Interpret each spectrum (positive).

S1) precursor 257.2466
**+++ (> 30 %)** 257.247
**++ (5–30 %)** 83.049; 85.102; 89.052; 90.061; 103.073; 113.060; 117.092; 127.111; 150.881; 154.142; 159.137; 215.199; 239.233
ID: Ion C16H33O2+, likely [M+H]+ of C16H32O2; structure open. RT = 452 s

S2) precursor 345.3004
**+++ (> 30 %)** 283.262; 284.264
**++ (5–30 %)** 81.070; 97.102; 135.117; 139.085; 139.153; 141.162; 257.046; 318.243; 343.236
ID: Tentative composition C20H41O4+. Class: Fatty Acyls. RT = 459 s.
Annotated peaks: 81.070: C6H9+; 135.117: C10H15+; 283.262: C18H35O2+ (C2H6O2 lost)
Structure candidates for C20H40O4 [M+H]+, most likely first: 2-(2-hydroxyethoxy)ethyl hexadecanoate, CCCCCCCCCCCCCCCC(=O)OCCOCCO 0.26; 14-(1-hydroxyethoxy)-3,3,14-trimethylpentadecanoic acid, CC(O)OC(C)(C)CCCCCCCCCCC(C)(C)CC(=O)O 0.16; 2-(2-hydroxyethoxy)ethyl 2-hexyldecanoate, CCCCCCCCC(CCCCCC)C(=O)OCCOCCO 0.08; Solutol HS 15, CCCCCCC(O)CCCCCCCCCCC(=O)OCCO 0.04; 2-hydroxyethyl octadecaneperoxoate, CCCCCCCCCCCCCCCCCC(=O)OOCCO 0.03; not listed 0.43

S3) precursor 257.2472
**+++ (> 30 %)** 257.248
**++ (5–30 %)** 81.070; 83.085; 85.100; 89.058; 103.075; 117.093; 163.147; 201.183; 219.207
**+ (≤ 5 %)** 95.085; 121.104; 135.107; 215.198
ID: Composition C16H33O2+; not identified further. RT = 453 s

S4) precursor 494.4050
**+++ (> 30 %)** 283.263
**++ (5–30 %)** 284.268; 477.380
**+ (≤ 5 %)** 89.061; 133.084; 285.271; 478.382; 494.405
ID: Composition C26H56NO7+; not identified further. Much of the strong signal is not assigned to this ion. RT = 453 s

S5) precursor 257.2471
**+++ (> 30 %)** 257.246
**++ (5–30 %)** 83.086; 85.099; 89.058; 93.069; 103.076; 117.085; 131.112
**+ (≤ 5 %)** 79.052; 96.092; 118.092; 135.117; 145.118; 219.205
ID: Composition C16H33O2+; not identified further. RT = 455 s

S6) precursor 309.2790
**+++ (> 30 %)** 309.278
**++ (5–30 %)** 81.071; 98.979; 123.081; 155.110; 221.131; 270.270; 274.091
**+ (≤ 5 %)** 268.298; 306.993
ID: Tentative composition C20H37O2+. RT = 463 s

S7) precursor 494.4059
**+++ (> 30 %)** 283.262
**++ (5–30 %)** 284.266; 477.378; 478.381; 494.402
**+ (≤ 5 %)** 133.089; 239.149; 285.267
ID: Composition C26H56NO7+; not identified further. Much of the strong signal is not assigned to this ion. RT = 455 s

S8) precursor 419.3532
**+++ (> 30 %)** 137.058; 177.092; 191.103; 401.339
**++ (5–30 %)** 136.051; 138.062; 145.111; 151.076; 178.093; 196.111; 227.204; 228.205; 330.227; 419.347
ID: Tentative composition C27H47O3+. RT = 458 s

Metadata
Species: Homo sapiens
Acquired on: maXis
Study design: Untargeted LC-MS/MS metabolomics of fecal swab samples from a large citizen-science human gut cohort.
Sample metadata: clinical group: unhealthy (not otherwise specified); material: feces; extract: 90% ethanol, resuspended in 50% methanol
Title: AmericanGut3K dataset
Repository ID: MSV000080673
